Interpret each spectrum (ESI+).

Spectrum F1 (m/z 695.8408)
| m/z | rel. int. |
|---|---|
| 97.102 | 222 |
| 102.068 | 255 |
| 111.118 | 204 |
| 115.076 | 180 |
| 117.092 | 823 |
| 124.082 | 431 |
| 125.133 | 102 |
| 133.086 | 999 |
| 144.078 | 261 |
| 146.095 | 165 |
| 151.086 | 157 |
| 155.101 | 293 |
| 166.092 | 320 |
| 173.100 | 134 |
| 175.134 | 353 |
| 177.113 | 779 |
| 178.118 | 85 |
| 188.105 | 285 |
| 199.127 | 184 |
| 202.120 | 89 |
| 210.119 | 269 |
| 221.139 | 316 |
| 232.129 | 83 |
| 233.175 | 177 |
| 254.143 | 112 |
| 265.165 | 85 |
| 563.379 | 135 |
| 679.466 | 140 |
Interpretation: Small ions: 125.133 C9H17+, 111.118 C8H15+, 97.102 C7H13+. Formula: undetermined. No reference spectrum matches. RT 1341 s.

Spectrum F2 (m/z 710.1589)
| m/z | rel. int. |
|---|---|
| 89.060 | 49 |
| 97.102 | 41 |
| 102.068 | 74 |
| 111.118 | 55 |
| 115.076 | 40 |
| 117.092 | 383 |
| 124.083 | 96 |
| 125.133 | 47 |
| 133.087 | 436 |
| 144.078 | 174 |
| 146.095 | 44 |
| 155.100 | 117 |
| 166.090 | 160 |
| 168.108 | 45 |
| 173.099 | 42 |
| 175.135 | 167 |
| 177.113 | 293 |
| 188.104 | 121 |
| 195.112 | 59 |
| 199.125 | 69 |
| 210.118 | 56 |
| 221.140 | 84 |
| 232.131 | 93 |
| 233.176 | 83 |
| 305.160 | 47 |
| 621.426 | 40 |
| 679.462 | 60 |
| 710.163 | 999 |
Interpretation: Small ions: 125.133 C9H17+, 111.118 C8H15+, 97.102 C7H13+, 89.060 C4H9O2+. Formula: undetermined. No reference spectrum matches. RT 1343 s.

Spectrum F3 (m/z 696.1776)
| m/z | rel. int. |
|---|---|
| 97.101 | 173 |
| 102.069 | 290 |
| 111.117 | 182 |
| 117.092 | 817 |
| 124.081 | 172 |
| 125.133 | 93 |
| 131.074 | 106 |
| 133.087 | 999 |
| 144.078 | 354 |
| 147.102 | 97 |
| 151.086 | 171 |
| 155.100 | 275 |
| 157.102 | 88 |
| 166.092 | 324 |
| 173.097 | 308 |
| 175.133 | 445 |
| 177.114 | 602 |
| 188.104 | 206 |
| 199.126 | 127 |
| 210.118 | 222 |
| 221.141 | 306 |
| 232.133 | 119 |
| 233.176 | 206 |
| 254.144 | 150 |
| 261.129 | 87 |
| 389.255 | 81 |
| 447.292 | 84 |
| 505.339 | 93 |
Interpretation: Small ions: 125.133 C9H17+, 111.117 C8H15+, 97.101 C7H13+. Formula: undetermined. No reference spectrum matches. RT 1353 s.

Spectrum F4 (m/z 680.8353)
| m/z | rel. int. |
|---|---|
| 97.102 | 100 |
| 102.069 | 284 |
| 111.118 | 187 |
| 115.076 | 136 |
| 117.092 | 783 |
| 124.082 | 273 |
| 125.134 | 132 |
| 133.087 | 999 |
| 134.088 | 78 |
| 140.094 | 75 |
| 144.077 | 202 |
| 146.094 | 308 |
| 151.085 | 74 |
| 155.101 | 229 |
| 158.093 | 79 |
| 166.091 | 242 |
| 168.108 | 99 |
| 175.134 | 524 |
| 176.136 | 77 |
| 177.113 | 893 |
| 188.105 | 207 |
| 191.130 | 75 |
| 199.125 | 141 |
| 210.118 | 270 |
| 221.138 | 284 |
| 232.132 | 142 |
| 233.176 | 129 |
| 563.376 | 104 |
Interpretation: Small ions: 125.134 C9H17+, 111.118 C8H15+, 97.102 C7H13+. Formula: undetermined. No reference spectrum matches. RT 1354 s.

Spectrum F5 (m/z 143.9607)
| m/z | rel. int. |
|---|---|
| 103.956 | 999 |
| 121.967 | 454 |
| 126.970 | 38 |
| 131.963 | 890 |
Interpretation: Reads as inorganic or metal-containing ion. RT 1456 s.

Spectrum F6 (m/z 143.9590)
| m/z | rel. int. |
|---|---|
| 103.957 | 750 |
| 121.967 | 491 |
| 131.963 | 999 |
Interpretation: Reads as inorganic or metal-containing ion. RT 1486 s.

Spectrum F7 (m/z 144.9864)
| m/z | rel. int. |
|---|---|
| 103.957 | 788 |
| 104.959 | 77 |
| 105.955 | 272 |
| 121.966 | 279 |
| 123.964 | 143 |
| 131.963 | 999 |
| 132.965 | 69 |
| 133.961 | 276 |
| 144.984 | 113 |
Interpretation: Reads as inorganic or metal-containing ion. RT 1537 s.

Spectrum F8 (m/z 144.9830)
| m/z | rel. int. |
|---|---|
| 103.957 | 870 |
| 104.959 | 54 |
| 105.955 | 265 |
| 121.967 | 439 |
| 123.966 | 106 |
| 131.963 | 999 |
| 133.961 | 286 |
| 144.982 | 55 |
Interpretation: Reads as inorganic or metal-containing ion. RT 1571 s.

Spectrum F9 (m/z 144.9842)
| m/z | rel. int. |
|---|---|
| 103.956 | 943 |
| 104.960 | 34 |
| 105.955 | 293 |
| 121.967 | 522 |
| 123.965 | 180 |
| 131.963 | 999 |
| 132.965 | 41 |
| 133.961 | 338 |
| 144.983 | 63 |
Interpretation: Reads as inorganic or metal-containing ion. RT 1716 s.

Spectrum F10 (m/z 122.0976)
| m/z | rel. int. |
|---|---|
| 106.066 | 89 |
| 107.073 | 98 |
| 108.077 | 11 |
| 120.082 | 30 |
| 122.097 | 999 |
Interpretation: [M+H]+ of C8H11N; a weak lead is N,N-Dimethylaniline, CN(C)c1ccccc1 or something close to it. Class: Pyridines and derivatives. RT 1728 s.
Structure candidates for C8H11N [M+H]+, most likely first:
- N,N-Dimethylaniline, CN(C)c1ccccc1 (29%)
- 2,4,6-Trimethylpyridine, Cc1cc(C)nc(C)c1 (5%)
- other (66%)

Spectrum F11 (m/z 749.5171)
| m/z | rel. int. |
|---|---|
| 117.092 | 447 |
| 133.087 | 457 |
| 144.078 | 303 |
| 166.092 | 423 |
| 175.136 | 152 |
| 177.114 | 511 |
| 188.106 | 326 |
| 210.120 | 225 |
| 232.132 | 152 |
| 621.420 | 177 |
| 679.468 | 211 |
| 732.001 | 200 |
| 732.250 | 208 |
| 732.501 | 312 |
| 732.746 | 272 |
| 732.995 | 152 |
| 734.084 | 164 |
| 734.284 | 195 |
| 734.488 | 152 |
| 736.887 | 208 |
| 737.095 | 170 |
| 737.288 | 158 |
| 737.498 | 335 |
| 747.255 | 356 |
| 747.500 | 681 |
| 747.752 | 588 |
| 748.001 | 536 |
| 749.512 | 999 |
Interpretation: Formula: undetermined. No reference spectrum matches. RT 1756 s.

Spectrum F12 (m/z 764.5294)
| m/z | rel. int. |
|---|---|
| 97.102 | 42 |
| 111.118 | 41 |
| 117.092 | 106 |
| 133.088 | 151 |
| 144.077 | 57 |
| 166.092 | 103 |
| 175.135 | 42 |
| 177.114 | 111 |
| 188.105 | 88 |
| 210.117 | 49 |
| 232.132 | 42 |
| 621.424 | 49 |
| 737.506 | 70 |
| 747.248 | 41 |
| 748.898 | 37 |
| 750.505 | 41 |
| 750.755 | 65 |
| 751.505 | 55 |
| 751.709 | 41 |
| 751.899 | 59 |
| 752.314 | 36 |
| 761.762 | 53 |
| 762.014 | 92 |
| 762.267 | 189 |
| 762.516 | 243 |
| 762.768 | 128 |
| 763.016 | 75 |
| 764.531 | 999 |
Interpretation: Small ions: 111.118 C8H15+, 97.102 C7H13+. Formula: undetermined. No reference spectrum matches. RT 1758 s.

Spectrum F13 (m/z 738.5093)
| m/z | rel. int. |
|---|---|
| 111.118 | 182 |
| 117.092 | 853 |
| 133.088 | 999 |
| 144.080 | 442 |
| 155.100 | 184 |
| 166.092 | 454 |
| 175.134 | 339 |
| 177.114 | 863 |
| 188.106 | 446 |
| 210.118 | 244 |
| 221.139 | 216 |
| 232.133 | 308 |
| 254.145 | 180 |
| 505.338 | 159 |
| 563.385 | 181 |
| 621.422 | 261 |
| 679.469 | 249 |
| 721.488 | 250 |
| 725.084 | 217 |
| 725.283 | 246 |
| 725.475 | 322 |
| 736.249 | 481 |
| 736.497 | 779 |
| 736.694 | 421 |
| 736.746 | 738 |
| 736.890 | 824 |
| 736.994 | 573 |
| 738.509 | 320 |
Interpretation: Neutral losses: NH3 to 721.488. Small ions: 111.118 C8H15+. Formula: undetermined. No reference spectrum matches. RT 1759 s.

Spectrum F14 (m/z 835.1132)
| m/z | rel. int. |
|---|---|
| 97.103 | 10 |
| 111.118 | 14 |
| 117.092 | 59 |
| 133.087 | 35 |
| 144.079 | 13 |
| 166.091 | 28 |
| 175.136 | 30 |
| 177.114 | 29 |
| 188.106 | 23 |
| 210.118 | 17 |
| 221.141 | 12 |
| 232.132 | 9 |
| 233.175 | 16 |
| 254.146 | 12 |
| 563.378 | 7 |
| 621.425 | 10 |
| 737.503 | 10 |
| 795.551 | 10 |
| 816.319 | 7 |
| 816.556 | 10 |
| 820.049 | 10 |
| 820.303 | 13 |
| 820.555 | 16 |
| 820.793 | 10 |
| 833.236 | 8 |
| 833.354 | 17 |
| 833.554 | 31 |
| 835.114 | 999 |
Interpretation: Small ions: 111.118 C8H15+, 97.103 C7H13+. Formula: undetermined. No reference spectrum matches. RT 1762 s.

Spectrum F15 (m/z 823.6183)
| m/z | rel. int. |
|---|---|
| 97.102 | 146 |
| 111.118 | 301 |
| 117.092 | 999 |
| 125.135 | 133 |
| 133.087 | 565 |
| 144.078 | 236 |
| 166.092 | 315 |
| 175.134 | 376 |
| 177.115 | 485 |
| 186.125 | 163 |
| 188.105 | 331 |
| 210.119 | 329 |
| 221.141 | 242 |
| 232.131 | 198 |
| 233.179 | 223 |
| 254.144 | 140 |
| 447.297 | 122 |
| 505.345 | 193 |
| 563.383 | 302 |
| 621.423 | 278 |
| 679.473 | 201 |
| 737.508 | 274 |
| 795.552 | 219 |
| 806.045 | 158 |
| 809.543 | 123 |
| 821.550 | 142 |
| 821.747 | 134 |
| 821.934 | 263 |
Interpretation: Small ions: 125.135 C9H17+, 111.118 C8H15+, 97.102 C7H13+. Formula: undetermined. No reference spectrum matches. RT 1766 s.

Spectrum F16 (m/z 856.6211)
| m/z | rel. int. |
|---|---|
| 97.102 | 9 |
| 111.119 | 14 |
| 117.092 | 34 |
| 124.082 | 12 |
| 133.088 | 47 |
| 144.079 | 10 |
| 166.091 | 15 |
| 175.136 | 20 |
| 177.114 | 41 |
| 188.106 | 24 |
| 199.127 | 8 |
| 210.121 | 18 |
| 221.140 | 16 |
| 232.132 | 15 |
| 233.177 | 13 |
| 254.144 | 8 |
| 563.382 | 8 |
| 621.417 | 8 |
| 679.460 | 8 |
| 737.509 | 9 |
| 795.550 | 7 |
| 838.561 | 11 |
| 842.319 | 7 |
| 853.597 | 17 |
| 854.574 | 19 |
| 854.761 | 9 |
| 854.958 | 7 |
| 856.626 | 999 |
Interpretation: Small ions: 111.119 C8H15+, 97.102 C7H13+. Formula: undetermined. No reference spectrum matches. RT 1770 s.

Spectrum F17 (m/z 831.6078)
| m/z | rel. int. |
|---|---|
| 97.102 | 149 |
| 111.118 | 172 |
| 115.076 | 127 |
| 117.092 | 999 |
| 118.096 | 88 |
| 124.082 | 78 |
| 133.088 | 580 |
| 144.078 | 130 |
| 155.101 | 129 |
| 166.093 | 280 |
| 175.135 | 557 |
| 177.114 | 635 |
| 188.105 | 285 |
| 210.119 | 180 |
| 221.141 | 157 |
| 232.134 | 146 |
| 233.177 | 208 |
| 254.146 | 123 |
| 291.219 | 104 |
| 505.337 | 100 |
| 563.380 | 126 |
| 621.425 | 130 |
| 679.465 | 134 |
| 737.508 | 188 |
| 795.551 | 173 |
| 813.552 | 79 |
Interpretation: Fragment formulas: 117.092 C6H13O2+, 111.118 C8H15+. C42H87O15+; most likely C42H86O15 as [M+H]+. No structure assigned. Class: Organooxygen compounds. RT 1775 s.

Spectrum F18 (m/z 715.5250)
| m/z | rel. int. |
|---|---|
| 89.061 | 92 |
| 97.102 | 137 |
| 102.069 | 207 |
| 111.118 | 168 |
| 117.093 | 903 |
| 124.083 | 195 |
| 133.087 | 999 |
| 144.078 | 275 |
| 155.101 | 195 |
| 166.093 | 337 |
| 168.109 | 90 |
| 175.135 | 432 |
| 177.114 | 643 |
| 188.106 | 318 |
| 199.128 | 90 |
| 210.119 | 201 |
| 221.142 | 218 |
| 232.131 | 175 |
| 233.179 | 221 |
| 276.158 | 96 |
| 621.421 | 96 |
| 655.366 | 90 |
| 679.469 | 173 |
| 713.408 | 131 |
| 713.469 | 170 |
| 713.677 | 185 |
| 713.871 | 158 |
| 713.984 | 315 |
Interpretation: Ion formula probably C36H75O13+. RT 1776 s.

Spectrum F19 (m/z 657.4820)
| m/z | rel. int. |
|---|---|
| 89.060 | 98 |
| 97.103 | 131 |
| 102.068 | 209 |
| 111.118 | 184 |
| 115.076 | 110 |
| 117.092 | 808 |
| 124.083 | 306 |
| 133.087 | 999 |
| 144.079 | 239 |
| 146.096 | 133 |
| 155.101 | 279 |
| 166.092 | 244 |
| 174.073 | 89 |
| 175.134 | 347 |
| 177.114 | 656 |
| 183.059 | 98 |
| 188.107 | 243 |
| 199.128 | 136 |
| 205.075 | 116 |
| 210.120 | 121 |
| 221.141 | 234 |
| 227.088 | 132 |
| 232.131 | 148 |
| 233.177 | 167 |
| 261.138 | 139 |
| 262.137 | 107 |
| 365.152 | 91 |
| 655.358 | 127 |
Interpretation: Ion formula probably C33H69O12+. The call may need more than this one scan. RT 1790 s.
Structure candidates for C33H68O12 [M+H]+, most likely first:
- PPG (11), CC(O)COC(C)COC(C)COC(C)COC(C)COC(C)COC(C)COC(C)COC(C)COC(C)COC(C)CO (37%)
- other (63%)

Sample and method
Sample origin: Nostoc calcicola
Acquired on: impact
Preparation in this study: Cyanobacterial extracts fractionated by activity-guided chromatography; bioactive fractions analysed by LC-HRMS/MS (Bruker impact QTOF) and GNPS dereplication.
Fraction: BB3
Data set: Fractionation of strain 142 and 5
